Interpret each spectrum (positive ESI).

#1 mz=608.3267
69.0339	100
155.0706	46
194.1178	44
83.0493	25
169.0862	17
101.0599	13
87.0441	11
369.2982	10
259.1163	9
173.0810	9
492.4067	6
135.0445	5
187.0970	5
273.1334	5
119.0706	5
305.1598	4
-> Best ion formula, uncertain: C28H50NO13+. (p = 0.87). tR 231 s.
Peaks:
m/z 369.2982 C22H41O4+
m/z 305.1598 C14H25O7+
m/z 273.1334 C13H21O6+
m/z 194.1178 C11H16NO2+
m/z 187.0970 C9H15O4+
m/z 173.0810 C8H13O4+
m/z 169.0862 C9H13O3+
m/z 155.0706 C8H11O3+
m/z 135.0445 C8H7O2+
m/z 119.0706 C5H11O3+
m/z 101.0599 C5H9O2+
m/z 87.0441 C4H7O2+
m/z 83.0493 C5H7O+
m/z 69.0339 C4H5O+

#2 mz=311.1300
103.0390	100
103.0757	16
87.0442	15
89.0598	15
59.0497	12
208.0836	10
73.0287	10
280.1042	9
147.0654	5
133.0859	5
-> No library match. Tentative formulas, best first: C16H23O4S+ (77% of fragment height). Small ions: 103.0757 C5H11O2+, 103.0390 C4H7O3+, 89.0598 C4H9O2+, 87.0442 C4H7O2+, 73.0287 C3H5O2+, 59.0497 C3H7O+. tR 92 s.

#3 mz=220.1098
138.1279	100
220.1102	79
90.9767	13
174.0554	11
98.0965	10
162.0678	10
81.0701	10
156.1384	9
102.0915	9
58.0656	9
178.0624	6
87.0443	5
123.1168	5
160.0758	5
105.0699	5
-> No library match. Formula: undetermined. Small ions: 138.1279 C9H16N+, 123.1168 C9H15+, 98.0965 C6H12N+, 87.0443 C4H7O2+, 81.0701 C6H9+, 58.0656 C3H8N+. tR 104 s.

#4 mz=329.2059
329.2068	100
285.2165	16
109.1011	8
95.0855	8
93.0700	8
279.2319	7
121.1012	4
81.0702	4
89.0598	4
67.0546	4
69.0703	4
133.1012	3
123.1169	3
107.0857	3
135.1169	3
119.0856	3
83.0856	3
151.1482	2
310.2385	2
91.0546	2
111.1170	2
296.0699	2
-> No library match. Tentative formulas, best first: C16H29N2O5+ (90% of fragment height). Neutral losses: CO2 to 285.2165. Small ions: 151.1482 C11H19+, 135.1169 C10H15+, 133.1012 C10H13+, 123.1169 C9H15+, 121.1012 C9H13+, 119.0856 C9H11+, 111.1170 C8H15+, 109.1011 C8H13+, 107.0857 C8H11+, 95.0855 C7H11+, 93.0700 C7H9+, 91.0546 C7H7+, 89.0598 C4H9O2+, 83.0856 C6H11+, 81.0702 C6H9+, 69.0703 C5H9+, 67.0546 C5H7+. Commonly read as 89.0598 (polyethylene glycol unit), though other structures fit. tR 316 s.

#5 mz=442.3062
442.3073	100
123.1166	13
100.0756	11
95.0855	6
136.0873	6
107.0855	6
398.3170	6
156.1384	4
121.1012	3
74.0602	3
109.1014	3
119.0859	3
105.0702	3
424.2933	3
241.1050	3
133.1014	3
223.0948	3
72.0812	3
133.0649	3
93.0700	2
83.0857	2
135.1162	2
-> Best ion formula, uncertain: C26H40N3O3+. (p = 0.83). tR 210 s.
Peaks:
m/z 442.3073 precursor
m/z 398.3170 C25H40N3O+ (loss of CO2)
m/z 223.0948 C10H13N3O3+•
m/z 156.1384 C9H18NO+
m/z 136.0873 C7H10N3+
m/z 135.1162 C10H15+
m/z 133.1014 C10H13+
m/z 133.0649 C9H9O+
m/z 123.1166 C9H15+
m/z 121.1012 C9H13+
m/z 119.0859 C9H11+
m/z 109.1014 C8H13+
m/z 107.0855 C8H11+
m/z 105.0702 C8H9+
m/z 100.0756 C5H10NO+
m/z 95.0855 C7H11+
m/z 93.0700 C7H9+
m/z 83.0857 C6H11+
m/z 74.0602 C3H8NO+
m/z 72.0812 C4H10N+

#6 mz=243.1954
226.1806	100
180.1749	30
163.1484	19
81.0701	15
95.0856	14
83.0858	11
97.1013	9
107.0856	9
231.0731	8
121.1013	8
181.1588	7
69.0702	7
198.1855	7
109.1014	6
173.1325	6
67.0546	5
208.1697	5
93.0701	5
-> Ion C14H27O3+, likely [M+H]+ of C14H26O3; structure open. Some main peaks are unassigned, so the spectrum may be mixed. tR 180 s.

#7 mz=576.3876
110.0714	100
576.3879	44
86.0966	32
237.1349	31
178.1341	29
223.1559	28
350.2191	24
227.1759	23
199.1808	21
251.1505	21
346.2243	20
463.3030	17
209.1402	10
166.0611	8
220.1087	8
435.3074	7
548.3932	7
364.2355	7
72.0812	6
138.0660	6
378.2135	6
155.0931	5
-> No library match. Formula: undetermined. Small ions: 138.0660 C6H8N3O+, 86.0966 C5H12N+, 72.0812 C4H10N+. Commonly read as 86.0966 (leucine or isoleucine immonium), though other structures fit. tR 181 s.

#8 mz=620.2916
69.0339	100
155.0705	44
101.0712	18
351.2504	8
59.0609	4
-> Ion C28H46NO14+, likely [M+NH4]+ of C28H42O14; structure open. (p = 0.74). tR 251 s.
Peaks:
m/z 155.0705 C8H11O3+
m/z 69.0339 C4H5O+

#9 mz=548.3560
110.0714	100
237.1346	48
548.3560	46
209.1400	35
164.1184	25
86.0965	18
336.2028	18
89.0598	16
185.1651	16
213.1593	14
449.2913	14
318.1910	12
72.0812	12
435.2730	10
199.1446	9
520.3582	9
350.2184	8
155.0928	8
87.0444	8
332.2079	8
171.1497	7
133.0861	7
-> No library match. Formula: undetermined. Small ions: 171.1497 C9H19N2O+, 155.0928 C6H11N4O+, 89.0598 C4H9O2+, 87.0444 C4H7O2+, 86.0965 C5H12N+, 72.0812 C4H10N+. Commonly read as 89.0598 (polyethylene glycol unit), 86.0965 (leucine or isoleucine immonium), though other structures fit. tR 162 s.

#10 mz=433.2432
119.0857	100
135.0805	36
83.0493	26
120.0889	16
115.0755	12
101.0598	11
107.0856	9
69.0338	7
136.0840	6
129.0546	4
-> Ion formula C21H37O9+; adduct and structure open. A better scan would help confirm this. (p = 0.92). tR 240 s.
Peaks:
m/z 135.0805 C9H11O+
m/z 129.0546 C6H9O3+
m/z 119.0857 C9H11+
m/z 115.0755 C6H11O2+
m/z 107.0856 C8H11+
m/z 101.0598 C5H9O2+
m/z 83.0493 C5H7O+
m/z 69.0338 C4H5O+

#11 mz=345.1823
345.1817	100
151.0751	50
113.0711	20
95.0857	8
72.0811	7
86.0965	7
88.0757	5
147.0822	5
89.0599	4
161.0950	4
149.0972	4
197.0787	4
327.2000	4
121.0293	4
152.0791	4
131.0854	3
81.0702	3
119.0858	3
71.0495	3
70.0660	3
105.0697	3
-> Best ion formula, uncertain: C19H25N2O4+. This spectrum alone may not be enough to confirm it. (p = 0.60). tR 140 s.
Peaks:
m/z 345.1817 precursor
m/z 151.0751 C9H11O2+ (loss of C10H14N2O2)
m/z 149.0972 C10H13O+ (loss of C9H12N2O3)
m/z 131.0854 C10H11+
m/z 121.0293 C7H5O2+
m/z 119.0858 C9H11+
m/z 113.0711 C5H9N2O+
m/z 105.0697 C8H9+
m/z 95.0857 C7H11+
m/z 88.0757 C4H10NO+
m/z 86.0965 C5H12N+
m/z 81.0702 C6H9+
m/z 72.0811 C4H10N+
m/z 71.0495 C4H7O+
m/z 70.0660 C4H8N+

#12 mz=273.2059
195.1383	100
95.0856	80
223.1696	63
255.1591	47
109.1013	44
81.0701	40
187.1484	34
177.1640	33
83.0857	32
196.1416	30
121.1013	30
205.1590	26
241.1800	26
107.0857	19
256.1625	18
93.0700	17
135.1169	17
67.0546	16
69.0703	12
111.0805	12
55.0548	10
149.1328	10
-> A weak lead: FA 14:1;O2 methyl ester, C15H28O4, [M+H]+. (p = 0.51). tR 201 s.
Peaks:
m/z 241.1800 C14H25O3+ (loss of CH4O)
m/z 223.1696 C14H23O2+ (loss of CH6O2)
m/z 205.1590 C14H21O+ (loss of CH8O3)
m/z 195.1383 C12H19O2+ (loss of C3H10O2)
m/z 187.1484 C14H19+ (loss of CH10O4)
m/z 177.1640 C13H21+ (loss of C2H8O4)
m/z 149.1328 C11H17+ (loss of C4H12O4)
m/z 135.1169 C10H15+ (loss of C5H14O4)
m/z 121.1013 C9H13+ (loss of C6H16O4)
m/z 111.0805 C7H11O+ (loss of C8H18O3)
m/z 109.1013 C8H13+ (loss of C7H16O4)
m/z 107.0857 C8H11+ (loss of C7H18O4)
m/z 95.0856 C7H11+ (loss of C8H18O4)
m/z 93.0700 C7H9+ (loss of C8H20O4)
m/z 83.0857 C6H11+ (loss of C9H18O4)
m/z 81.0701 C6H9+ (loss of C9H20O4)
m/z 69.0703 C5H9+
m/z 67.0546 C5H7+
m/z 55.0548 C4H7+

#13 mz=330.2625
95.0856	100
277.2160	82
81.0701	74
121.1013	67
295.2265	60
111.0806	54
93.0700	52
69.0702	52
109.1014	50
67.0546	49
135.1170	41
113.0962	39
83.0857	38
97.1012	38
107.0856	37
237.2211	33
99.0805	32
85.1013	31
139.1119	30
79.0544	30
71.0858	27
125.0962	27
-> Tentatively CCCCCC1OC1CC1OC1CCCCCCCC(=O)O or a related isomer (C18H32O4, [M+NH4]+). (p = 0.52). tR 246 s.
Peaks:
m/z 295.2265 C18H31O3+ (loss of H2O + NH3)
m/z 277.2160 C18H29O2+ (loss of 2 H2O + NH3)
m/z 237.2211 C16H29O+ (loss of C2H7NO3)
m/z 139.1119 C9H15O+ (loss of C9H21NO3)
m/z 135.1170 C10H15+ (loss of C8H21NO4)
m/z 125.0962 C8H13O+
m/z 121.1013 C9H13+
m/z 113.0962 C7H13O+
m/z 111.0806 C7H11O+
m/z 109.1014 C8H13+
m/z 107.0856 C8H11+
m/z 99.0805 C6H11O+
m/z 97.1012 C7H13+
m/z 95.0856 C7H11+
m/z 93.0700 C7H9+
m/z 85.1013 C6H13+
m/z 83.0857 C6H11+
m/z 81.0701 C6H9+
m/z 79.0544 C6H7+
m/z 71.0858 C5H11+
m/z 69.0702 C5H9+
m/z 67.0546 C5H7+
Structure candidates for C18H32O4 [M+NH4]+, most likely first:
CCCCCC1OC1CC1OC1CCCCCCCC(=O)O, p=41%
none of these, p=59%

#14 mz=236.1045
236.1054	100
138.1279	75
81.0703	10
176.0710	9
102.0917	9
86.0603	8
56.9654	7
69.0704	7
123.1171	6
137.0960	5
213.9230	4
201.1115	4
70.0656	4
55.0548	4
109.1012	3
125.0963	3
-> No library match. Formula: undetermined. Neutral losses: H3PO4 to 138.1279. Small ions: 138.1279 C9H16N+, 123.1171 C9H15+, 102.0917 C5H12NO+, 86.0603 C4H8NO+, 81.0703 C6H9+, 70.0656 C4H8N+, 69.0704 C5H9+. tR 120 s.

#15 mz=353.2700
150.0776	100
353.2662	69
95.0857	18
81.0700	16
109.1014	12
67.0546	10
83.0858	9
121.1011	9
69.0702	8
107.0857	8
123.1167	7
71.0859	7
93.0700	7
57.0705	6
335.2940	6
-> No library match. Formula: undetermined. Small ions: 123.1167 C9H15+, 121.1011 C9H13+, 109.1014 C8H13+, 107.0857 C8H11+, 95.0857 C7H11+, 93.0700 C7H9+, 83.0858 C6H11+, 81.0700 C6H9+, 71.0859 C5H11+, 69.0702 C5H9+, 67.0546 C5H7+, 57.0705 C4H9+. tR 281 s.

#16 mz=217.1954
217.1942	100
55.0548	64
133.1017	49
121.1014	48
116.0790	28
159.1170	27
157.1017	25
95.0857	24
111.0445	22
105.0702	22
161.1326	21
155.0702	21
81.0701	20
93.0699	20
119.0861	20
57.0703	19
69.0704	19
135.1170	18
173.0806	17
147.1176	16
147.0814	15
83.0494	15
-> Best ion formula, uncertain: C16H25+. (p = 0.83). tR 192 s.
Peaks:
m/z 217.1942 precursor
m/z 161.1326 C12H17+ (loss of C4H8)
m/z 159.1170 C12H15+ (loss of C4H10)
m/z 147.1176 C11H15+ (loss of C5H10)
m/z 135.1170 C10H15+ (loss of C6H10)
m/z 133.1017 C10H13+ (loss of C6H12)
m/z 121.1014 C9H13+ (loss of C7H12)
m/z 119.0861 C9H11+ (loss of C7H14)
m/z 105.0702 C8H9+ (loss of C8H16)
m/z 95.0857 C7H11+ (loss of C9H14)
m/z 93.0699 C7H9+ (loss of C9H16)
m/z 81.0701 C6H9+ (loss of C10H16)
m/z 69.0704 C5H9+ (loss of C11H16)
m/z 57.0703 C4H9+ (loss of C12H16)
m/z 55.0548 C4H7+ (loss of C12H18)

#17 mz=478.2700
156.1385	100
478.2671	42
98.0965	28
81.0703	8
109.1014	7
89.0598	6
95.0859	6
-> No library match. Tentative formulas, best first: C28H36N3O4+ (94% of fragment height). Small ions: 109.1014 C8H13+, 98.0965 C6H12N+, 95.0859 C7H11+, 89.0598 C4H9O2+, 81.0703 C6H9+. tR 315 s.

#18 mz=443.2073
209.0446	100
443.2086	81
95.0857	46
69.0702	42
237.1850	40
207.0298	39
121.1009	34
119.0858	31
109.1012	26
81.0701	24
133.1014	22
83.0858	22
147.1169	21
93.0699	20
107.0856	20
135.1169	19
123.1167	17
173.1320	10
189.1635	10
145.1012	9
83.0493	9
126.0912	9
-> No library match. Tentative formulas, best first: C25H31O7+ (100% of fragment height). Under C25H31O7+: fragment formulas: 237.1850 C15H25O2+, 209.0446 C10H9O5+, 207.0298 C10H7O5+, 189.1635 C14H21+, 173.1320 C13H17+, 147.1169 C11H15+, 145.1012 C11H13+, 135.1169 C10H15+, 133.1014 C10H13+, 123.1167 C9H15+, 121.1009 C9H13+, 119.0858 C9H11+, 109.1012 C8H13+, 107.0856 C8H11+, 95.0857 C7H11+, 93.0699 C7H9+, 83.0858 C6H11+, 83.0493 C5H7O+, 81.0701 C6H9+, 69.0702 C5H9+. tR 277 s.

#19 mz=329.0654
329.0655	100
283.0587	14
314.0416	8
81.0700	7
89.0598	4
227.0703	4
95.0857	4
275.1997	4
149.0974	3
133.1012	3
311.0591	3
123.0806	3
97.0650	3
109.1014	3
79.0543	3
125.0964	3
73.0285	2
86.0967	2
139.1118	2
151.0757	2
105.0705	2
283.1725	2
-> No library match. Formula: undetermined. Small ions: 125.0964 C8H13O+, 109.1014 C8H13+, 105.0705 C8H9+, 97.0650 C6H9O+, 95.0857 C7H11+, 89.0598 C4H9O2+, 86.0967 C5H12N+, 81.0700 C6H9+, 79.0543 C6H7+, 73.0285 C3H5O2+. Commonly read as 89.0598 (polyethylene glycol unit), 86.0967 (leucine or isoleucine immonium), though other structures fit. tR 162 s.

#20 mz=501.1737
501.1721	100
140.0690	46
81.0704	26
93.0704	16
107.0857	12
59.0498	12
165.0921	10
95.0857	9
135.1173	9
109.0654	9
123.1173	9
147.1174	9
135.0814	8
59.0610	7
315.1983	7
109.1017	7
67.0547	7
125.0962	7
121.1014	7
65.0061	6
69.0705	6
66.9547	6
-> Ion C21H34KO11+, likely [M+K]+ of C21H34O11; structure open. Likely class: Carboxylic acids and derivatives. Another ion of the same compound would help confirm this. (p = 0.77). tR 205 s.
Peaks:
m/z 501.1721 precursor
m/z 165.0921 C10H13O2+
m/z 147.1174 C11H15+
m/z 135.1173 C10H15+
m/z 135.0814 C9H11O+
m/z 125.0962 C8H13O+
m/z 123.1173 C9H15+
m/z 121.1014 C9H13+
m/z 109.1017 C8H13+
m/z 109.0654 C7H9O+
m/z 107.0857 C8H11+
m/z 95.0857 C7H11+
m/z 93.0704 C7H9+
m/z 81.0704 C6H9+
m/z 69.0705 C5H9+
m/z 67.0547 C5H7+
m/z 59.0498 C3H7O+

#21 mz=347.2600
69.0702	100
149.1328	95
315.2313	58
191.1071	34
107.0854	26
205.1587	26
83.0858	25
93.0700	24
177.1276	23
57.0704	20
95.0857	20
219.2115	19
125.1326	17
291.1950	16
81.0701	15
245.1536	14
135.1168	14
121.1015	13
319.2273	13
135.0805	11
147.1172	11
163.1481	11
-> Ion C22H35O3+, likely [M+H]+ of C22H34O3; structure open. (p = 0.80). tR 340 s.
Peaks:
m/z 319.2273 C20H31O3+ (loss of C2H4)
m/z 315.2313 C21H31O2+ (loss of CH4O)
m/z 291.1950 C18H27O3+ (loss of C4H8)
m/z 245.1536 C16H21O2+ (loss of C6H14O)
m/z 219.2115 C16H27+ (loss of C6H8O3)
m/z 205.1587 C14H21O+ (loss of C8H14O2)
m/z 191.1071 C12H15O2+ (loss of C10H20O)
m/z 177.1276 C12H17O+ (loss of C10H18O2)
m/z 163.1481 C12H19+ (loss of C10H16O3)
m/z 149.1328 C11H17+ (loss of C11H18O3)
m/z 147.1172 C11H15+
m/z 135.1168 C10H15+
m/z 135.0805 C9H11O+
m/z 125.1326 C9H17+
m/z 121.1015 C9H13+
m/z 107.0854 C8H11+
m/z 95.0857 C7H11+
m/z 93.0700 C7H9+
m/z 83.0858 C6H11+
m/z 81.0701 C6H9+
m/z 69.0702 C5H9+
m/z 57.0704 C4H9+
Structure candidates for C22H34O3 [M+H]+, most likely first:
Volemolide, COC12CCC3(C)C(CCC3C(C)C=CC(C)C(C)C)C1=CC(=O)O2, p=43%
COC(=O)C1=CC(=O)CCC2(C)C1CCC2C(C)C=CC(C)C(C)C, p=6%
Demethylincisterol A5, CC(=CC(C)C1CCC2C3=CC(=O)OC3(O)CCC21C)C(C)C(C)C, p=4%
none of these, p=47%

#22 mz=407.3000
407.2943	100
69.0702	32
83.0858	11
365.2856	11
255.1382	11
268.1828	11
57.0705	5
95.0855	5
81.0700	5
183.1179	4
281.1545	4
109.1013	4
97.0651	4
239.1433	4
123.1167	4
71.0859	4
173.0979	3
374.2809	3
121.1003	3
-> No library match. Formula: undetermined. Small ions: 123.1167 C9H15+, 109.1013 C8H13+, 97.0651 C6H9O+, 95.0855 C7H11+, 83.0858 C6H11+, 81.0700 C6H9+, 71.0859 C5H11+, 69.0702 C5H9+, 57.0705 C4H9+. tR 345 s.

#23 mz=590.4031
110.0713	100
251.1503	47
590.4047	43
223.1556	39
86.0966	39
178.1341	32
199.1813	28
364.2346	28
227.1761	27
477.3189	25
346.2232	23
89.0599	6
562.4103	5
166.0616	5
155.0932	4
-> Ion C30H52N7O5+, likely [M+H]+ of C30H51N7O5; structure open. (p = 0.87). tR 187 s.
Peaks:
m/z 590.4047 precursor
m/z 562.4103 C29H52N7O4+ (loss of CO)
m/z 477.3189 C24H41N6O4+ (loss of C6H11NO)
m/z 364.2346 C18H30N5O3+
m/z 346.2232 C18H28N5O2+
m/z 251.1503 C12H19N4O2+
m/z 227.1761 C12H23N2O2+
m/z 223.1556 C11H19N4O+
m/z 199.1813 C11H23N2O+
m/z 178.1341 C10H16N3+
m/z 166.0616 C7H8N3O2+
m/z 155.0932 C6H11N4O+
m/z 110.0713 C5H8N3+
m/z 86.0966 C5H12N+

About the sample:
Source given for the study: environmental samples
Acquired on: Q Exactive
Preparation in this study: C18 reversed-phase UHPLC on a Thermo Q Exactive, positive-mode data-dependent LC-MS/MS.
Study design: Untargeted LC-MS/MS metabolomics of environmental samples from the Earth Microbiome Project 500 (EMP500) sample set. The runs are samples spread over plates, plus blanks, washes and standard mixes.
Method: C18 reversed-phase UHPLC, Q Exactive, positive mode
Project: EMP 500 Metabolomics
Tags: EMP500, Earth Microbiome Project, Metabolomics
